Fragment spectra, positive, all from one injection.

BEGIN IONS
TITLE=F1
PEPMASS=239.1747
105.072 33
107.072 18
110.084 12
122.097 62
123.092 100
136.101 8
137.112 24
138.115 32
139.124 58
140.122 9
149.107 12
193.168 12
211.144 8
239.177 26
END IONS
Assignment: Ion C13H23N2O2+, likely [M+H]+ of C13H22N2O2; structure open. Class: Carboxylic acids and derivatives. tR 193 s.
Peak formulas, by exact mass: 122.097 C8H12N+; 123.092 C7H11N2+; 139.124 C8H15N2+; 149.107 C9H13N2+; 211.144 C11H19N2O2+; 239.177 precursor

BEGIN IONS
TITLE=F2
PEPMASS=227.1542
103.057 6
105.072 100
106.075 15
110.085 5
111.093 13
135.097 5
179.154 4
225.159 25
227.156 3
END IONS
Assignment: Ion C15H19N2+, likely [M+H]+ of C15H18N2; structure open. tR 167 s.
Peak formulas, by exact mass: 105.072 C8H9+; 111.093 C6H11N2+; 227.156 precursor

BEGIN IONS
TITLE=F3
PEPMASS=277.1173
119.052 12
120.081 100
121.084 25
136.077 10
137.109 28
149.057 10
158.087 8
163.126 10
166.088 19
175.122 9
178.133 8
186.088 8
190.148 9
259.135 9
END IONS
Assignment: Ion C14H17N2O4+, likely [M+H]+ of C14H16N2O4; structure open. This scan alone may not settle the call. tR 168 s.
Peak formulas, by exact mass: 120.081 C8H10N+; 136.077 C8H10NO+; 137.109 C8H13N2+; 149.057 C4H9N2O4+; 166.088 C9H12NO2+; 175.122 C11H15N2+

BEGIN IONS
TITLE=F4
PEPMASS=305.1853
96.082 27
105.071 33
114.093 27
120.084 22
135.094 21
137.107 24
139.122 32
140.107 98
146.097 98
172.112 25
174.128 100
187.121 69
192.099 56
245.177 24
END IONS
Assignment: Ion formula probably C17H25N2O3+. This ion alone may not settle the call. tR 182 s.
Peak formulas, by exact mass: 96.082 C6H10N+; 105.071 C8H9+; 114.093 C6H12NO+; 137.107 C8H13N2+; 140.107 C8H14NO+; 146.097 C10H12N+; 172.112 C12H14N+; 174.128 C12H16N+

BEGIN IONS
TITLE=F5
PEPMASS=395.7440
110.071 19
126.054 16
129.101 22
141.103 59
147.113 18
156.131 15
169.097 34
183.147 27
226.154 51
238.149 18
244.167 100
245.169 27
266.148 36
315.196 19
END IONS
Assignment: No formula scored well. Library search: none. tR 148 s.

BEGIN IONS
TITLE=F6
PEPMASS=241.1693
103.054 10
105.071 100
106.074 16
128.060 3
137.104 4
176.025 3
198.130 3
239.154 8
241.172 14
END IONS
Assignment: Ion C16H21N2+, likely [M+H]+ of C16H20N2; structure open. This scan alone may not settle the call. tR 171 s.
Peak formulas, by exact mass: 103.054 C8H7+; 105.071 C8H9+; 241.172 precursor

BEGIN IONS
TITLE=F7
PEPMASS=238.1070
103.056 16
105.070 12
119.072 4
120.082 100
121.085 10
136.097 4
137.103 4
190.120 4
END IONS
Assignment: Ion C12H16NO4+, likely [M+H]+ of C12H15NO4; structure open. This scan alone may not settle the call. tR 181 s.
Peak formulas, by exact mass: 105.070 C8H9+; 120.082 C8H10N+

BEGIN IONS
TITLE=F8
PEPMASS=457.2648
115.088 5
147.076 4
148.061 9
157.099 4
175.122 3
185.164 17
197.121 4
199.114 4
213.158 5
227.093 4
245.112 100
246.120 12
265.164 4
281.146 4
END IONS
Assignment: Ion C21H37N4O7+, likely [M+H]+ of C21H36N4O7; structure open. This scan alone may not settle the call. tR 135 s.
Peak formulas, by exact mass: 115.088 C5H11N2O+; 148.061 C5H10NO4+; 157.099 C7H13N2O2+; 185.164 C10H21N2O+; 281.146 C9H21N4O6+

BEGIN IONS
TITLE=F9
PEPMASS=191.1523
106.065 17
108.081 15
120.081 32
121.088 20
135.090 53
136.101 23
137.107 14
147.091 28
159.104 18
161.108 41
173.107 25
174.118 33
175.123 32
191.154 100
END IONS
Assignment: Ion formula probably C12H19N2+. This scan alone may not settle the call. tR 168 s.
Peak formulas, by exact mass: 106.065 C7H8N+; 108.081 C7H10N+; 120.081 C8H10N+; 137.107 C8H13N2+; 147.091 C9H11N2+; 161.108 C10H13N2+; 175.123 C11H15N2+; 191.154 precursor

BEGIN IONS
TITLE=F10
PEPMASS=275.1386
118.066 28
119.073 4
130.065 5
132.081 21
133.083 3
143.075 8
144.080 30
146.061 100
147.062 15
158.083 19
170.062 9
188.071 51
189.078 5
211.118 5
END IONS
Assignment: Tentatively 3-(1H-indol-3-yl)-2-(2-methylpropanamido)propanoic acid, CC(C)C(=O)NC(Cc1c[nH]c2ccccc12)C(=O)O or a related isomer (C15H18N2O3, [M+H]+). tR 116 s.
Peak formulas, by exact mass: 118.066 C8H8N+; 130.065 C9H8N+; 132.081 C9H10N+; 144.080 C10H10N+; 146.061 C9H8NO+; 170.062 C11H8NO+; 188.071 C11H10NO2+

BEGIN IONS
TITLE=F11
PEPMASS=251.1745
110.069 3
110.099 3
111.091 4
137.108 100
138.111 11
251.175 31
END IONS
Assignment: Ion formula probably C14H23N2O2+. tR 151 s.
Peak formulas, by exact mass: 137.108 C8H13N2+; 251.175 precursor

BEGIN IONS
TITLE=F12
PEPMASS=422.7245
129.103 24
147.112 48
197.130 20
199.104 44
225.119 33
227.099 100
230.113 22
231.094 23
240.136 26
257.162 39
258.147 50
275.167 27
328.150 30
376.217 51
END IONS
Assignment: By mass alone: 147.112 C6H15N2O2+. No formula scored well. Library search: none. tR 149 s.

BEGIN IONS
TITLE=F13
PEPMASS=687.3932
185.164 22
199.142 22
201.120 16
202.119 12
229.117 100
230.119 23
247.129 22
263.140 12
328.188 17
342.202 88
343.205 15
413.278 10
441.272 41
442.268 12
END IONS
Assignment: Ion C31H55N6O11+, likely [M+H]+ of C31H54N6O11; structure open. This scan alone may not settle the call. tR 185 s.
Peak formulas, by exact mass: 202.119 C8H16N3O3+; 229.117 C5H17N4O6+; 263.140 C14H19N2O3+; 328.188 C15H26N3O5+

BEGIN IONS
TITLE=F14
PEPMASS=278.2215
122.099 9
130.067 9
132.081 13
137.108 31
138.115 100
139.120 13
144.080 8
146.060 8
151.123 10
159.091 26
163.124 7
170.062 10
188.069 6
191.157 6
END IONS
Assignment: By mass alone: 137.108 C8H13N2+, 132.081 C9H10N+. Candidate ion formulas, none certain: C16H28N3O+ 0.18. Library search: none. tR 190 s.

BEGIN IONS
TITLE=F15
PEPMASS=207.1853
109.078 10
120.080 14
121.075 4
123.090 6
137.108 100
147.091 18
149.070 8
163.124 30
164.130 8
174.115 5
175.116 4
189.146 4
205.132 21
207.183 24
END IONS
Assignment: Ion C13H23N2+, likely [M+H]+ of C13H22N2; structure open. tR 146 s.
Peak formulas, by exact mass: 109.078 C6H9N2+; 120.080 C8H10N+; 137.108 C8H13N2+; 163.124 C10H15N2+

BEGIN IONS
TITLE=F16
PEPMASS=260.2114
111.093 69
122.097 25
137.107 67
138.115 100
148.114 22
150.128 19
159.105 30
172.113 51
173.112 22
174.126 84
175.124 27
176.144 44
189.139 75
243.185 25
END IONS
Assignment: Ion C16H26N3+, likely [M+H]+ of C16H25N3; structure open. tR 172 s.
Peak formulas, by exact mass: 111.093 C6H11N2+; 122.097 C8H12N+; 137.107 C8H13N2+; 150.128 C10H16N+; 172.113 C12H14N+; 175.124 C11H15N2+; 176.144 C12H18N+; 189.139 C12H17N2+; 243.185 C16H23N2+

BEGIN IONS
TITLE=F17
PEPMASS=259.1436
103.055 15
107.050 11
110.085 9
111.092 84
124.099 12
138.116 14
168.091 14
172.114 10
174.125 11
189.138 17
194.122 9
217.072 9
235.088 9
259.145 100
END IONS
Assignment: Ion formula probably C13H20N2NaO2+. This ion alone may not settle the call. tR 174 s.
Peak formulas, by exact mass: 103.055 C8H7+; 107.050 C7H7O+; 111.092 C6H11N2+; 172.114 C12H14N+; 174.125 C10H17NNa+; 259.145 precursor

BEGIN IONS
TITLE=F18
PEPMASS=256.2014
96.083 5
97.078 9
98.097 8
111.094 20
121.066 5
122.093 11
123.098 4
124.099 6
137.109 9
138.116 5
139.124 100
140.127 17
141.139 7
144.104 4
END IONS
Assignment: Ion formula probably C13H26N3O2+. tR 142 s.
Peak formulas, by exact mass: 98.097 C6H12N+; 121.066 C8H9O+; 122.093 C3H12N3O2+; 139.124 C8H15N2+; 141.139 C8H17N2+

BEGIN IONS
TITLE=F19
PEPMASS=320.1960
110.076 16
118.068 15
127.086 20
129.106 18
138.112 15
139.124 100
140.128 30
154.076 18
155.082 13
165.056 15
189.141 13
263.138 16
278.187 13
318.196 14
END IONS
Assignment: Neutral losses: C2H2O to 278.187. By mass alone: 139.124 C8H15N2+. No formula scored well. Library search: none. tR 145 s.

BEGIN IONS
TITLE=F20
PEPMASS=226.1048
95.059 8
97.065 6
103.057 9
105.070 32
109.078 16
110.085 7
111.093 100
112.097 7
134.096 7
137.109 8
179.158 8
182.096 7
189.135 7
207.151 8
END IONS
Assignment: No formula scored well. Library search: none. tR 170 s.

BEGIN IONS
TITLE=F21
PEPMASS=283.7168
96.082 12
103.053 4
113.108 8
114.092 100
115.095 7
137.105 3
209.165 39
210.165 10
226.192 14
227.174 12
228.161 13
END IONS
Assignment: No formula scored well. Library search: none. tR 197 s.

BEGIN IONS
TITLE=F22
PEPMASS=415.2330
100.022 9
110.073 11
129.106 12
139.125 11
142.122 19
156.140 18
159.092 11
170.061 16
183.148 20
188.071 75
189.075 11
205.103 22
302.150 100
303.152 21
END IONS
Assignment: Tentatively CCC(C)C(N)C(=O)N1CCCC1C(=O)NC(Cc1c[nH]c2ccccc12)C(=O)O or a related isomer (C22H30N4O4, [M+H]+). Class: Carboxylic acids and derivatives. This scan alone may not settle the call. tR 202 s.
Ranked candidates for C22H30N4O4 [M+H]+: CCC(C)C(N)C(=O)N1CCCC1C(=O)NC(Cc1c[nH]c2ccccc12)C(=O)O 0.22; CC(C)CC(N)C(=O)N1CCCC1C(=O)NC(Cc1c[nH]c2ccccc12)C(=O)O 0.15; something else 0.63
Peak formulas, by exact mass: 156.140 C9H18NO+; 159.092 C10H11N2+; 170.061 C11H8NO+; 183.148 C10H19N2O+; 188.071 C11H10NO2+; 205.103 C16H13+; 302.150 C16H20N3O3+

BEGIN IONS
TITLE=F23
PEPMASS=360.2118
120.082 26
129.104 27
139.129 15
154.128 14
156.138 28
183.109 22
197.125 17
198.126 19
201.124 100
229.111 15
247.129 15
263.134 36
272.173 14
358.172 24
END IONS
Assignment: Ion C16H30N3O6+, likely [M+H]+ of C16H29N3O6; structure open. This scan alone may not settle the call. tR 175 s.
Ranked candidates for C16H29N3O6 [M+H]+: Asp-Leu-Leu, CC(C)CC(NC(=O)C(CC(C)C)NC(=O)C(N)CC(=O)O)C(=O)O 0.06; Asp-Ile-Ile, CCC(C)C(NC(=O)C(NC(=O)C(N)CC(=O)O)C(C)CC)C(=O)O 0.05; Asp-Ile-Leu, CCC(C)C(NC(=O)C(N)CC(=O)O)C(=O)NC(CC(C)C)C(=O)O 0.03; Leu-Asp-Leu, CC(C)CC(N)C(=O)NC(CC(=O)O)C(=O)NC(CC(C)C)C(=O)O 0.03; Leu-Asp-Ile, CCC(C)C(NC(=O)C(CC(=O)O)NC(=O)C(N)CC(C)C)C(=O)O 0.03; something else 0.80
Peak formulas, by exact mass: 120.082 C8H10N+; 129.104 C6H13N2O+; 156.138 C9H18NO+; 201.124 C9H17N2O3+; 247.129 C10H19N2O5+

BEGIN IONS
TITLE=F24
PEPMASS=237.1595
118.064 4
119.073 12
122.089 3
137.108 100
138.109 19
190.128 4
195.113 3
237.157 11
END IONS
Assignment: Ion formula probably C13H21N2O2+. tR 87 s.
Peak formulas, by exact mass: 137.108 C8H13N2+

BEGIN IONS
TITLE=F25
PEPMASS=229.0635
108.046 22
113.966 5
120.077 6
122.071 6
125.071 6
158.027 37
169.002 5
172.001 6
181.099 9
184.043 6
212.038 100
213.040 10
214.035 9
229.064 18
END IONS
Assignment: Ion C9H13N2O3S+, likely [M+H]+ of C9H12N2O3S; structure open. tR 117 s.
Peak formulas, by exact mass: 108.046 C6H6NO+; 113.966 C3NO2S+; 125.071 C6H9N2O+; 158.027 C6H8NO2S+; 181.099 C9H13N2O2+; 184.043 C8H10NO2S+; 212.038 C9H10NO3S+; 229.064 precursor

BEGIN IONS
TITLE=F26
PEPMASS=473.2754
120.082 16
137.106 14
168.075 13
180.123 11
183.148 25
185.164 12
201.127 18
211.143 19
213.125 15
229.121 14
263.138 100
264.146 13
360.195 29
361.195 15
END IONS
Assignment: Ion C25H37N4O5+, likely [M+H]+ of C25H36N4O5; structure open. Class: Polypeptides. This scan alone may not settle the call. tR 202 s.
Ranked candidates for C25H36N4O5 [M+H]+: CCC(C)C(N)C(=O)N1CCCC1C(=O)N1CCCC1C(=O)NC(Cc1ccccc1)C(=O)O (in silico) 0.06; CC(C)CC(N)C(=O)N1CCCC1C(=O)N1CCCC1C(=O)NC(Cc1ccccc1)C(=O)O (in silico) 0.05; something else 0.89
Peak formulas, by exact mass: 120.082 C8H10N+; 180.123 C7H18NO4+; 183.148 C10H19N2O+; 185.164 C10H21N2O+; 201.127 C14H17O+; 211.143 C11H19N2O2+; 213.125 C10H17N2O3+; 263.138 C14H19N2O3+; 361.195 C23H25N2O2+

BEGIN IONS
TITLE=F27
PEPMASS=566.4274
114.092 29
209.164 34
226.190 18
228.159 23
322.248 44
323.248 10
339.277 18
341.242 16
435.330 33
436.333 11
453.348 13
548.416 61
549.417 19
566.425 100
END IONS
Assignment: [M+H]+ of C30H55N5O5; best candidate, uncertain: O=C1CCCCCNC(=O)CCCCCNC(=O)CCCCCNC(=O)CCCCCNC(=O)CCCCCN1. tR 197 s.
Ranked candidates for C30H55N5O5 [M+H]+: O=C1CCCCCNC(=O)CCCCCNC(=O)CCCCCNC(=O)CCCCCNC(=O)CCCCCN1 0.56; something else 0.44
Peak formulas, by exact mass: 114.092 C6H12NO+; 226.190 C12H24N3O+; 228.159 C12H22NO3+; 323.248 C17H31N4O2+; 339.277 C18H35N4O2+; 341.242 C18H33N2O4+; 548.416 C30H54N5O4+; 566.425 precursor

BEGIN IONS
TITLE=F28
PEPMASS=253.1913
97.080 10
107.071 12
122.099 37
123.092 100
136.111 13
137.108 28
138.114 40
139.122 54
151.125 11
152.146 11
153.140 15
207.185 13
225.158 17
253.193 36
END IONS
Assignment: Neutral losses: CH2O2 to 207.185. By mass alone: 153.140 C9H17N2+, 137.108 C8H13N2+. No formula scored well. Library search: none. tR 185 s.

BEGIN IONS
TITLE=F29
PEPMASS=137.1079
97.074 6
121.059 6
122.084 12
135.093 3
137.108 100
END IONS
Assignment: Ion C8H13N2+, likely [M+H]+ of C8H12N2; structure open. tR 112 s.

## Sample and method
Organism: Bacillus subtilis
Acquired on: maXis
Strain: EA-CB0015
Genotype: morphotype S
Dataset: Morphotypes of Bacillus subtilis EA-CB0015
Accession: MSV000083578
